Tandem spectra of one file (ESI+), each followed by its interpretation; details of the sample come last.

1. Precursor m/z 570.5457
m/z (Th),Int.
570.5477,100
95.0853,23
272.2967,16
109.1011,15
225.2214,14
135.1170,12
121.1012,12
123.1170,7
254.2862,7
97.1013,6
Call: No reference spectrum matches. No confident formula. Fragments with one fitting formula: 135.1170 C10H15+, 123.1170 C9H15+, 121.1012 C9H13+, 109.1011 C8H13+, 97.1013 C7H13+, 95.0853 C7H11+. Elutes at 1248 s.

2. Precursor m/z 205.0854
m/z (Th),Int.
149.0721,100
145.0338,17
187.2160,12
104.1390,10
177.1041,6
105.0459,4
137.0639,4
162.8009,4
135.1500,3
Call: Tentative composition C12H13O3+. A better scan would help confirm this. Some main peaks are unassigned, so the spectrum may be mixed. Elutes at 1140 s.

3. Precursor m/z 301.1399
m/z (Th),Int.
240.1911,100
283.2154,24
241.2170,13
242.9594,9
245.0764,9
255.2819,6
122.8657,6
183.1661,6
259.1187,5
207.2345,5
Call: Ion formula C16H22NaO4+; adduct and structure open. This ion alone may not settle the call. Elutes at 1139 s.

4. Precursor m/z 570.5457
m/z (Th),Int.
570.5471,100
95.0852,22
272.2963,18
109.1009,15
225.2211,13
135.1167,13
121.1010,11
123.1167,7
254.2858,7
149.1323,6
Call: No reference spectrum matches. No confident formula. Fragments with one fitting formula: 149.1323 C11H17+, 135.1167 C10H15+, 123.1167 C9H15+, 121.1010 C9H13+, 109.1009 C8H13+, 95.0852 C7H11+. Elutes at 1187 s.

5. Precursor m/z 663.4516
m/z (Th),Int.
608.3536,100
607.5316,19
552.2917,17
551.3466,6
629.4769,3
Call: Ion formula C42H64O4P+; adduct and structure open. A better scan would help confirm this. Some main peaks are unassigned, so the spectrum may be mixed. Elutes at 1288 s.

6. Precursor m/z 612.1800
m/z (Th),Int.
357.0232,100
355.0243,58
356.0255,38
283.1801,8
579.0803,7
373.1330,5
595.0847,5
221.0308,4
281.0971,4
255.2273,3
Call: Reads as siloxane background ion. A better scan would help confirm this. Elutes at 1218 s.

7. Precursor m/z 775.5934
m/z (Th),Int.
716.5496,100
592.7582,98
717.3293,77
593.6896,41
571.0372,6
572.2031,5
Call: Tentative composition C42H84N2O8P+. Some main peaks are unassigned, so the spectrum may be mixed. Elutes at 1159 s.

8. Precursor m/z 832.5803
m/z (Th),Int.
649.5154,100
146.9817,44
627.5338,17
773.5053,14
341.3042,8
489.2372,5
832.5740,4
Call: A weak lead: PC 38:4, C46H84NO8P, [M+Na]+. Elutes at 1249 s.
Peak formulas, by exact mass: 146.9817: C2H5NaO4P+ | 341.3042: C21H41O3+ | 489.2372: C25H39NaO6P+ | 832.5740: C46H84NNaO8P+ precursor

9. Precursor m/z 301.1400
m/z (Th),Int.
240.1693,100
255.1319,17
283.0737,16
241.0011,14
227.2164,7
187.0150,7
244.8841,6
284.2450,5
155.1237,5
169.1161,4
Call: Tentative composition C16H22NaO4+. This ion alone may not settle the call. Elutes at 1243 s.

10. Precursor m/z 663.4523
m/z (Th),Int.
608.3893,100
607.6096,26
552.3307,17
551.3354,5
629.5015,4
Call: Ion formula C42H64O4P+; adduct and structure open. A better scan would help confirm this. Some main peaks are unassigned, so the spectrum may be mixed. Elutes at 1298 s.

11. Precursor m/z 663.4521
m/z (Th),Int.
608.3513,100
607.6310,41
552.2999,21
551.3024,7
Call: Ion formula C42H64O4P+; adduct and structure open. A better scan would help confirm this. Some main peaks are unassigned, so the spectrum may be mixed. Elutes at 1260 s.

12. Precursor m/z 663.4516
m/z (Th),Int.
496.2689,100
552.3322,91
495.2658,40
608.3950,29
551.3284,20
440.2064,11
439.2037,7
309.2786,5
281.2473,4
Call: Likely Tris(2,4-di-tert-butylphenyl)phosphate, CC(C)(C)c1ccc(OP(=O)(Oc2ccc(C(C)(C)C)cc2C(C)(C)C)Oc2ccc(C(C)(C)C)cc2C(C)(C)C)c(C(C)(C)C)c1 (C42H63O4P, [M+H]+). Elutes at 1288 s.

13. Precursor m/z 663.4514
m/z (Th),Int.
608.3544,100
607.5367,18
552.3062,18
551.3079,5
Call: Ion formula C42H64O4P+; adduct and structure open. A better scan would help confirm this. Some main peaks are unassigned, so the spectrum may be mixed. Elutes at 1279 s.

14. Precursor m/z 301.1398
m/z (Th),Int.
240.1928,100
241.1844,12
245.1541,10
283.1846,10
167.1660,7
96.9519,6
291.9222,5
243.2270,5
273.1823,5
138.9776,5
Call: Ion formula C16H22NaO4+; adduct and structure open. This ion alone may not settle the call. Elutes at 1223 s.

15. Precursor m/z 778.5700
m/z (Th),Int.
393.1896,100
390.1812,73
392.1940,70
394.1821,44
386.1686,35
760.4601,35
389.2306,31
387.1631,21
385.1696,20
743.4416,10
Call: Tentative composition C45H81NO7P+. A better scan would help confirm this. Elutes at 1291 s.

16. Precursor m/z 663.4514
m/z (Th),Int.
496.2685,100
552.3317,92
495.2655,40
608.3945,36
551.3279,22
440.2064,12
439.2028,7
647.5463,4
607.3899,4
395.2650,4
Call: Likely Tris(2,4-di-tert-butylphenyl)phosphate, CC(C)(C)c1ccc(OP(=O)(Oc2ccc(C(C)(C)C)cc2C(C)(C)C)Oc2ccc(C(C)(C)C)cc2C(C)(C)C)c(C(C)(C)C)c1 (C42H63O4P, [M+H]+). Elutes at 1309 s.

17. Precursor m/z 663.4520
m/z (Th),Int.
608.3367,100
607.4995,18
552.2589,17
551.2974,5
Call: Ion formula C42H64O4P+; adduct and structure open. A better scan would help confirm this. Some main peaks are unassigned, so the spectrum may be mixed. Elutes at 1270 s.

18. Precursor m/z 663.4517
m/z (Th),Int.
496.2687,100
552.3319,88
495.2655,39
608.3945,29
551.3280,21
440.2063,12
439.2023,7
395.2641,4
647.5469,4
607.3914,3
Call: Likely Tris(2,4-di-tert-butylphenyl)phosphate, CC(C)(C)c1ccc(OP(=O)(Oc2ccc(C(C)(C)C)cc2C(C)(C)C)Oc2ccc(C(C)(C)C)cc2C(C)(C)C)c(C(C)(C)C)c1 (C42H63O4P, [M+H]+). Elutes at 1321 s.

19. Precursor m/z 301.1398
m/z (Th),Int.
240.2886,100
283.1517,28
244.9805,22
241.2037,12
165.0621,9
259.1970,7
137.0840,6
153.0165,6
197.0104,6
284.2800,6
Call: Ion formula C16H22NaO4+; adduct and structure open. This ion alone may not settle the call. Elutes at 1297 s.

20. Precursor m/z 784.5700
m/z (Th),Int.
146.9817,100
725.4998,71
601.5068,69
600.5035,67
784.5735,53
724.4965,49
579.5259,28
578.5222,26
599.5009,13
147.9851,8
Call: A weak lead: PC 34:1, C42H82NO8P, [M+Na]+. The selected precursor is its M+2 isotope peak. Elutes at 1230 s.

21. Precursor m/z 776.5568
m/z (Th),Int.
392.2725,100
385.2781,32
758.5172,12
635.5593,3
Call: Likely the lipid PE 40:5 (C45H80NO8P, [M+H-H2O]+). A better scan would help confirm this. Elutes at 1284 s.

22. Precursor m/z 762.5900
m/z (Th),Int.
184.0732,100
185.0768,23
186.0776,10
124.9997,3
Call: Tentative composition C42H83NO8P+. The selected precursor is its M+2 isotope peak. Elutes at 1238 s.

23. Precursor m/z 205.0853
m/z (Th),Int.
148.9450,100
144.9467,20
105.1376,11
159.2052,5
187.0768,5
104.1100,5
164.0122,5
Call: Tentative composition C12H13O3+. A better scan would help confirm this. Some main peaks are unassigned, so the spectrum may be mixed. Elutes at 1321 s.

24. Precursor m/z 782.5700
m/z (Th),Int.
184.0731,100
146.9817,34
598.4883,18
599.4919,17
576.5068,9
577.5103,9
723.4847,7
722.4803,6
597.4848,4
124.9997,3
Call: A weak lead: PC 36:4, C44H80NO8P, [M+H]+. A better scan would help confirm this. Elutes at 1137 s.
Peak formulas, by exact mass: 184.0731: C5H15NO4P+ | 599.4919: C38H65NO4+•

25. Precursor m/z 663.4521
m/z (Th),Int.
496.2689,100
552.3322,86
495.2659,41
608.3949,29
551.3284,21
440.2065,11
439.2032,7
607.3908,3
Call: Likely Tris(2,4-di-tert-butylphenyl)phosphate, CC(C)(C)c1ccc(OP(=O)(Oc2ccc(C(C)(C)C)cc2C(C)(C)C)Oc2ccc(C(C)(C)C)cc2C(C)(C)C)c(C(C)(C)C)c1 (C42H63O4P, [M+H]+). Elutes at 1259 s.

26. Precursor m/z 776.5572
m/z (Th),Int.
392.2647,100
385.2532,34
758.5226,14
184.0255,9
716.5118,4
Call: Tentative composition C45H79NO7P+. A better scan would help confirm this. Elutes at 1275 s.

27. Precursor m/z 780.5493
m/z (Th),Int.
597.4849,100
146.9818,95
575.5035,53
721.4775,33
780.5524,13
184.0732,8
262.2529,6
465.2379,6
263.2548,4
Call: Ion C42H80NNaO8P+, likely [M+Na]+ of C42H80NO8P; structure open. Elutes at 1146 s.
Peak formulas, by exact mass: 146.9818: C2H5NaO4P+ | 262.2529: C18H32N+ | 465.2379: C23H39NaO6P+ | 575.5035: C37H67O4+ | 721.4775: C39H71NaO8P+ (loss of C3H9N) | 780.5524: C42H80NNaO8P+ precursor

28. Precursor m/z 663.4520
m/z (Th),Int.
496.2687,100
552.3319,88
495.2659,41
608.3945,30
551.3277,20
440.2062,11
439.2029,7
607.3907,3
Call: Likely Tris(2,4-di-tert-butylphenyl)phosphate, CC(C)(C)c1ccc(OP(=O)(Oc2ccc(C(C)(C)C)cc2C(C)(C)C)Oc2ccc(C(C)(C)C)cc2C(C)(C)C)c(C(C)(C)C)c1 (C42H63O4P, [M+H]+). Elutes at 1269 s.

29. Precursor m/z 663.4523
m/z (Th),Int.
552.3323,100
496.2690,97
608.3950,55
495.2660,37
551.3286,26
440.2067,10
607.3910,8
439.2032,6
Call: Likely Tris(2,4-di-tert-butylphenyl)phosphate, CC(C)(C)c1ccc(OP(=O)(Oc2ccc(C(C)(C)C)cc2C(C)(C)C)Oc2ccc(C(C)(C)C)cc2C(C)(C)C)c(C(C)(C)C)c1 (C42H63O4P, [M+H]+). Elutes at 1298 s.

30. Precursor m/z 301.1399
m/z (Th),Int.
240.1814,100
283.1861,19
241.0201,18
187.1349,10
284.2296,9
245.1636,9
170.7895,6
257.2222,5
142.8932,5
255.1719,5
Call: Ion formula C16H22NaO4+; adduct and structure open. This ion alone may not settle the call. Elutes at 1191 s.

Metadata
Mass spectrometer: LTQ Velos ETD
This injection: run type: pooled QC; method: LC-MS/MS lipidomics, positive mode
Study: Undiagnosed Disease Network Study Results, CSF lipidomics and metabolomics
